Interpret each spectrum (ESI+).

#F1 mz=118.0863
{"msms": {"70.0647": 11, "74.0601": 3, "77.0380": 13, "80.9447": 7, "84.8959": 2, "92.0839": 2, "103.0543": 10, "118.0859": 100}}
Ion formula probably C5H12NO2+. May be an in-source fragment. Observed at 2.1 min.

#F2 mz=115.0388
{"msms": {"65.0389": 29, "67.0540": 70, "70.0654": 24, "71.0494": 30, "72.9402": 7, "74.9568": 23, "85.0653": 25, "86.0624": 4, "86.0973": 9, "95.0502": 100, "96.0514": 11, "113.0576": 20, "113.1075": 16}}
Precursor loses CO2 to 71.0494. Low-mass fragments fit 67.0540 C5H7+, 65.0389 C5H5+. Formula: undetermined. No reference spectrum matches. Observed at 1.9 min.

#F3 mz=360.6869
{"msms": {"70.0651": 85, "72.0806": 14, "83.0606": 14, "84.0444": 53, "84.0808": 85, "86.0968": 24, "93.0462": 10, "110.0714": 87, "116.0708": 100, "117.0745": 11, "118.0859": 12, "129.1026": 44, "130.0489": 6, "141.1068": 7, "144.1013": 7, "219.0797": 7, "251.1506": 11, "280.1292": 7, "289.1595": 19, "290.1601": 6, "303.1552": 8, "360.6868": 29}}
Low-mass fragments fit 129.1026 C6H13N2O+, 118.0859 C5H12NO2+, 116.0708 C5H10NO2+, 86.0968 C5H12N+, 84.0808 C5H10N+, 84.0444 C4H6NO+, 83.0606 C4H7N2+, 72.0806 C4H10N+, 70.0651 C4H8N+. Often a marker: 86.0968 (leucine or isoleucine immonium), 84.0808 (lysine or pipecolate immonium), 84.0444 (glutamate or glutamine fragment); isomers are possible. Formula: undetermined. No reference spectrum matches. Observed at 2.1 min.

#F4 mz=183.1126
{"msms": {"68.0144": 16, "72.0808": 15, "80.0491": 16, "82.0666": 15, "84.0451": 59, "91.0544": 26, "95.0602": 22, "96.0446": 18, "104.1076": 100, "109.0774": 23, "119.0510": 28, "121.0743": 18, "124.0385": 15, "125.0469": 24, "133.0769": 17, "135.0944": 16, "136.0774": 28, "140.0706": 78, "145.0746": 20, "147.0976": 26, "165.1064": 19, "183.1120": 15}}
Ion formula C9H15N2O2+; adduct and structure open. May be an in-source fragment. Observed at 2.0 min.

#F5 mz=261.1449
{"msms": {"70.0651": [22, "C4H8N+"], "72.0818": [6, "C4H10N+"], "82.0646": [5, "C5H8N+"], "84.0444": [100, "C4H6NO+"], "84.0810": [24, "C5H10N+"], "85.0483": 11, "86.0593": [5, "C4H8NO+"], "86.0965": [76, "C5H12N+"], "100.0766": [5, "C5H10NO+"], "102.0560": [8, "C4H8NO2+"], "104.0529": 6, "130.0498": [17, "C5H8NO3+"], "132.1014": [44, "C6H14NO2+"], "139.0501": [5, "C6H7N2O2+"], "143.0920": 12, "150.0570": 4, "167.0821": [32, "C8H11N2O2+ (C3H10O3 lost)"], "195.0755": [22, "C9H11N2O3+ (C2H10O2 lost)"], "198.1129": [21, "C10H16NO3+ (CH5NO2 lost)"], "213.0871": [7, "C9H13N2O4+ (C2H8O lost)"], "243.1346": [5, "C11H19N2O4+ (H2O lost)"], "244.1198": 13}}
[M+H]+ of C11H20N2O5; a weak lead is gamma-Glutamylleucine, CC(C)CC(NC(=O)CCC(N)C(=O)O)C(=O)O or something close to it. Observed at 1.9 min.
Ranked candidates for C11H20N2O5 [M+H]+: gamma-Glutamylleucine, CC(C)CC(NC(=O)CCC(N)C(=O)O)C(=O)O 0.37 | gamma-Glu-Ile, CCC(C)C(NC(=O)CCC(N)C(=O)O)C(=O)O 0.11 | 2-[[(4S)-4-amino-4-carboxybutanoyl]amino]hexanoic acid, CCCCC(NC(=O)CCC(N)C(=O)O)C(=O)O 0.03 | none of these 0.49

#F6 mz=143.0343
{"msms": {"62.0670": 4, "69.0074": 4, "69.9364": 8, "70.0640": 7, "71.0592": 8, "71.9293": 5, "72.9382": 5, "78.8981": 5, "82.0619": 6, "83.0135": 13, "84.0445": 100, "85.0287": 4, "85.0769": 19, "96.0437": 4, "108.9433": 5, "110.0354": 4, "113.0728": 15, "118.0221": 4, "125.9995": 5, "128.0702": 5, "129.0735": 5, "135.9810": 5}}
Ion formula probably C6H7O4+. This scan alone may not settle the call. Some main peaks are unassigned, so the spectrum may be mixed. Observed at 1.9 min.

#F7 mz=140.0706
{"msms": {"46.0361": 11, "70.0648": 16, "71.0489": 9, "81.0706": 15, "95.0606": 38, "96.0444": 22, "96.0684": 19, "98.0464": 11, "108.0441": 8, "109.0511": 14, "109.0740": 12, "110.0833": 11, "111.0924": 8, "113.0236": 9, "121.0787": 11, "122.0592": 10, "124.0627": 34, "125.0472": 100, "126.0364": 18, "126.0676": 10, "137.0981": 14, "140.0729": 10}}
Ion C7H10NO2+, likely [M+H]+ of C7H9NO2; structure open. Observed at 2.2 min.

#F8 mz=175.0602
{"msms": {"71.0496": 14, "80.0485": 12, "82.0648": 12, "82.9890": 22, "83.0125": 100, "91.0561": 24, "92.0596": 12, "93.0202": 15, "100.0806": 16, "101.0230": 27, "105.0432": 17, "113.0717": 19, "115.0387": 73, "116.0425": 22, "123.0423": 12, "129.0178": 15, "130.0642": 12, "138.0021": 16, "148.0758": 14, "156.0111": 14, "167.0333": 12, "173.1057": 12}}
Precursor loses C2H6O to 129.0178, C2H4O2 to 115.0387. Low-mass fragments fit 115.0387 C5H7O3+, 101.0230 C4H5O3+, 83.0125 C4H3O2+, 82.0648 C5H8N+, 71.0496 C4H7O+. Formula: undetermined. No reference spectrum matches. Observed at 1.9 min.

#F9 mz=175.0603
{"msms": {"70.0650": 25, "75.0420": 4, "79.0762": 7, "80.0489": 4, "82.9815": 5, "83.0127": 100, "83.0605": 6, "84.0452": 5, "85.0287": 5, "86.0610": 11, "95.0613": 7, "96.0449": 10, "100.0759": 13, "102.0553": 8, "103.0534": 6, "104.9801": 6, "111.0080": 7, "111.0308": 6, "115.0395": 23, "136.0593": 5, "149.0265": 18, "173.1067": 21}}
Precursor loses C2H4O2 to 115.0395. Low-mass fragments fit 115.0395 C5H7O3+, 102.0553 C4H8NO2+, 96.0449 C5H6NO+, 95.0613 C5H7N2+, 84.0452 C4H6NO+, 83.0605 C4H7N2+, 83.0127 C4H3O2+, 70.0650 C4H8N+. Often a marker: 70.0650 (proline immonium); isomers are possible. Formula: undetermined. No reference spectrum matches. Observed at 1.9 min.

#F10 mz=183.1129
{"msms": {"68.0493": 4, "70.0646": [5, "C4H8N+"], "72.0808": 4, "80.0487": [11, "C5H6N+"], "81.0338": 4, "81.0481": 4, "84.0439": [8, "C4H6NO+ (C5H9NO lost)"], "91.0541": [6, "C7H7+ (C2H8N2O2 lost)"], "97.0511": 4, "104.1073": 13, "107.0509": 4, "109.0741": 6, "113.9657": 5, "119.0488": [6, "C8H7O+ (CH8N2O lost)"], "121.0643": [5, "C8H9O+ (CH6N2O lost)"], "121.0751": [5, "C7H9N2+ (C2H6O2 lost)"], "123.0910": [6, "C7H11N2+ (C2H4O2 lost)"], "125.0469": [66, "C6H7NO2+•"], "136.0749": [6, "C8H10NO+ (CH5NO lost)"], "138.0925": 5, "140.0705": [100, "C7H10NO2+ (C2H5N lost)"], "141.0731": 16}}
Ion C9H15N2O2+, likely [M+H]+ of C9H14N2O2; structure open. Observed at 2.2 min.

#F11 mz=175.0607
{"msms": {"69.9169": 8, "75.0449": [12, "C3H7O2+"], "83.0128": [100, "C4H3O2+ (C3H8O3 lost)"], "88.9805": 6, "100.0760": 30, "101.0233": [17, "C4H5O3+ (C3H6O2 lost)"], "101.0593": [4, "C5H9O2+ (C2H2O3 lost)"], "102.0559": 4, "105.0128": 9, "111.0429": 4, "114.0979": 4, "115.0388": [30, "C5H7O3+ (C2H4O2 lost)"], "117.0681": 6, "130.0668": 8, "136.0611": 12, "136.0763": 5, "138.0102": 6, "145.0695": 7, "147.1127": 5, "149.0229": 13, "159.0578": 8, "160.1113": 6}}
Ion formula probably C7H11O5+. This scan alone may not settle the call. Observed at 1.9 min.
Ranked candidates for C7H10O5 [M+H]+: dimethyl 3-oxopentanedioate, COC(=O)CC(=O)CC(=O)OC 0.16 | dimethyl (E)-2-methoxybut-2-enedioate, COC(=O)C=C(OC)C(=O)OC 0.04 | none of these 0.80

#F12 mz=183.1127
{"msms": {"70.0651": [34, "C4H8N+"], "71.9290": 31, "72.9368": 21, "81.0344": [21, "C5H5O+"], "83.0486": [31, "C5H7O+"], "84.0451": [71, "C4H6NO+ (C5H9NO lost)"], "91.0548": [33, "C7H7+ (C2H8N2O2 lost)"], "94.0659": [30, "C6H8N+ (C3H7NO2 lost)"], "95.0859": [29, "C7H11+ (C2H4N2O2 lost)"], "104.1068": 45, "109.0758": [30, "C6H9N2+ (C3H6O2 lost)"], "119.0493": [47, "C8H7O+ (CH8N2O lost)"], "120.0800": [37, "C8H10N+ (CH5NO2 lost)"], "121.0772": 59, "122.0832": 23, "123.0433": [29, "C7H7O2+ (C2H8N2 lost)"], "135.0945": 30, "136.0757": [100, "C8H10NO+ (CH5NO lost)"], "138.0921": [34, "C8H12NO+ (CH3NO lost)"], "139.0872": [40, "C7H11N2O+ (C2H4O lost)"], "163.0882": 31, "165.1016": [45, "C9H13N2O+ (H2O lost)"]}}
Ion formula probably C9H15N2O2+. May be an in-source fragment. Observed at 2.0 min.

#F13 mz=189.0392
{"msms": {"62.9284": 2, "68.9973": [11, "C3HO2+"], "69.0339": 2, "83.0127": [100, "C4H3O2+"], "84.0799": 9, "86.0965": 3, "89.0370": 3, "97.0112": 3, "101.0240": [19, "C4H5O3+ (C3H4O3 lost)"], "111.0073": [14, "C5H3O3+ (C2H6O3 lost)"], "114.0550": 2, "115.0389": [74, "C5H7O3+ (C2H2O3 lost)"], "116.0436": 6, "121.9653": 7, "125.0226": 3, "131.9611": 3, "139.0024": 6, "140.0485": 4, "142.1582": 3, "147.0553": 3, "152.0552": 3, "170.0634": 19}}
Ion C7H9O6+, likely [M+H]+ of C7H8O6; structure open. Observed at 1.8 min.

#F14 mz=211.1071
{"msms": {"70.0648": [60, "C4H8N+"], "81.0697": [20, "C6H9+"], "82.0661": [27, "C5H8N+"], "83.0152": 21, "84.0445": [44, "C4H6NO+"], "84.0814": [27, "C5H10N+"], "85.0393": [100, "C3H5N2O+"], "86.0965": [34, "C5H12N+"], "91.0548": [24, "C7H7+"], "100.0762": [22, "C5H10NO+"], "103.0540": [32, "C8H7+"], "113.0350": [51, "C4H5N2O2+ (C6H10O lost)"], "113.1075": [64, "C6H13N2+ (C4H2O3 lost)"], "119.0504": 33, "119.0729": [22, "C8H9N+•"], "125.0719": [24, "C6H9N2O+ (C4H6O2 lost)"], "136.0770": 21, "141.1054": 45, "150.0601": 21, "151.0853": 20, "168.0770": 20, "181.0927": 23}}
Ion C10H15N2O3+, likely [M+H]+ of C10H14N2O3; structure open. Observed at 1.9 min.

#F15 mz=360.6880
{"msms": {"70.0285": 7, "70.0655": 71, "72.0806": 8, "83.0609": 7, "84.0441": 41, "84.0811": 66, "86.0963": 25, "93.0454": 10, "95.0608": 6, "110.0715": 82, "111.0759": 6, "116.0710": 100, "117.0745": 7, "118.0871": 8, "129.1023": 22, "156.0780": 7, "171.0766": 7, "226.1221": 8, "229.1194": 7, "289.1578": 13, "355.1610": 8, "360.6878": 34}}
Low-mass fragments fit 118.0871 C5H12NO2+, 116.0710 C5H10NO2+, 95.0608 C5H7N2+, 86.0963 C5H12N+, 84.0811 C5H10N+, 84.0441 C4H6NO+, 83.0609 C4H7N2+, 72.0806 C4H10N+, 70.0655 C4H8N+, 70.0285 C3H4NO+. Often a marker: 86.0963 (leucine or isoleucine immonium), 84.0811 (lysine or pipecolate immonium), 84.0441 (glutamate or glutamine fragment); isomers are possible. Formula: undetermined. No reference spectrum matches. Observed at 2.1 min.

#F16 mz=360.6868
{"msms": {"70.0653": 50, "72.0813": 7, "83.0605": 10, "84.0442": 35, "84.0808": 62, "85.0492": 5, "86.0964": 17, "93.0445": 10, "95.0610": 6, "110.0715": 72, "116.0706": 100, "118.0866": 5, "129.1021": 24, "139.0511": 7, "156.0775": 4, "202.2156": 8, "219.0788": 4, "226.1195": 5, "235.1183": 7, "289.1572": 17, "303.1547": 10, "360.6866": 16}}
Low-mass fragments fit 116.0706 C5H10NO2+, 95.0610 C5H7N2+, 93.0445 C5H5N2+, 86.0964 C5H12N+, 84.0808 C5H10N+, 84.0442 C4H6NO+, 83.0605 C4H7N2+, 72.0813 C4H10N+, 70.0653 C4H8N+. Often a marker: 86.0964 (leucine or isoleucine immonium), 84.0808 (lysine or pipecolate immonium), 84.0442 (glutamate or glutamine fragment); isomers are possible. Formula: undetermined. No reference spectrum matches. Observed at 2.0 min.

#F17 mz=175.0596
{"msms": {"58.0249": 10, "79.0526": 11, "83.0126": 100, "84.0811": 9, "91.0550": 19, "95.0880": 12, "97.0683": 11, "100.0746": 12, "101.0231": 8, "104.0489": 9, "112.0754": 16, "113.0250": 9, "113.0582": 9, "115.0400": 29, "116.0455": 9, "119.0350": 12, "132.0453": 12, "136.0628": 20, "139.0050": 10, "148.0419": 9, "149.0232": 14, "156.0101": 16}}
Ion formula C7H11O5+; adduct and structure open. Observed at 1.8 min.

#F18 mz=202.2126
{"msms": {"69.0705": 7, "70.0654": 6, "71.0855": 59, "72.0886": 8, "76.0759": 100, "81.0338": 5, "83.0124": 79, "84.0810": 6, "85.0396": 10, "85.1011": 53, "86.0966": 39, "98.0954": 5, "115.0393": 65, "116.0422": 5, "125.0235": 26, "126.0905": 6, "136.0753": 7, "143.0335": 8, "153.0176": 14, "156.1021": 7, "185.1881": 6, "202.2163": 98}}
Formula: undetermined. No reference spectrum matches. Observed at 2.0 min.

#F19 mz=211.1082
{"msms": {"68.0487": [19, "C4H6N+"], "70.0647": [100, "C4H8N+"], "72.0810": [30, "C4H10N+"], "83.0133": [19, "C4H3O2+"], "84.0441": [22, "C4H6NO+"], "85.0394": [61, "C3H5N2O+"], "86.0968": [31, "C5H12N+"], "87.0433": 18, "89.0595": [26, "C4H9O2+"], "91.0556": 39, "105.0329": [22, "C7H5O+"], "107.0609": [22, "C6H7N2+"], "111.0560": [26, "C5H7N2O+"], "113.0356": [22, "C4H5N2O2+ (C6H10O lost)"], "121.0880": [18, "C8H11N+•"], "141.1036": 48, "150.0546": [19, "C8H8NO2+ (C2H7NO lost)"], "153.0553": [27, "C8H9O3+ (C2H6N2 lost)"], "167.1171": [20, "C9H15N2O+ (CO2 lost)"], "177.1027": 19, "195.0740": 23, "211.1105": 19}}
Ion C10H15N2O3+, likely [M+H]+ of C10H14N2O3; structure open. This scan alone may not settle the call. Observed at 2.0 min.

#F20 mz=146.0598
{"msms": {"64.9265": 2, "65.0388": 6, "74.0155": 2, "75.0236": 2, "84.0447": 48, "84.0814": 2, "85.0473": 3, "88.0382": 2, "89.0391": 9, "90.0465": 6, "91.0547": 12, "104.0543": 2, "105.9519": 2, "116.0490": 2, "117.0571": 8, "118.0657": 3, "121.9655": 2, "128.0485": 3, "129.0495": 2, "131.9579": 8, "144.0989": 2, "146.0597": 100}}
Ion formula C9H8NO+; adduct and structure open. Observed at 2.0 min.

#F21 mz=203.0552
{"msms": {"58.0657": 6, "68.9978": [5, "C3HO2+"], "70.0647": 5, "71.0857": [100, "C5H11+"], "72.0892": 4, "76.0757": 78, "79.0549": [6, "C6H7+"], "83.0125": [62, "C4H3O2+"], "83.0856": 4, "85.1013": 72, "86.0979": 9, "94.0649": 5, "95.0133": 4, "96.0801": 4, "101.0612": 5, "111.0068": [6, "C5H3O3+ (C3H8O3 lost)"], "115.0394": [72, "C5H7O3+ (C3H4O3 lost)"], "125.0239": [22, "C6H5O3+ (C2H6O3 lost)"], "139.0033": 5, "153.0181": [16, "C7H5O4+ (CH6O2 lost)"], "156.1032": 7, "157.0493": [7, "C7H9O4+ (CH2O2 lost)"]}}
Ion formula probably C8H11O6+. Observed at 1.9 min.

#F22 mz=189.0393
{"msms": {"68.9964": [7, "C3HO2+"], "72.9377": 3, "83.0127": [100, "C4H3O2+"], "84.0174": 5, "84.0815": 7, "91.0556": 2, "99.0277": 4, "99.0423": 4, "101.0235": [26, "C4H5O3+ (C3H4O3 lost)"], "107.0730": 4, "111.0082": [5, "C5H3O3+ (C2H6O3 lost)"], "115.0389": [55, "C5H7O3+ (C2H2O3 lost)"], "116.0420": 6, "120.0806": 2, "121.9661": 4, "138.0377": 3, "139.0018": 6, "139.0440": 5, "140.0528": 6, "160.0749": 3, "170.0635": 20, "173.0702": 6}}
Ion C7H9O6+, likely [M+H]+ of C7H8O6; structure open. Observed at 2.0 min.

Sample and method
Organism: Penicillium citrinum
MS platform: impact II
Preparation in this study: Fungal extracts analyzed on a Bruker Impact II QTOF mass spectrometer.
Run details: material: fungal extract
Dataset: Set of Amazonian fungal strains part 3
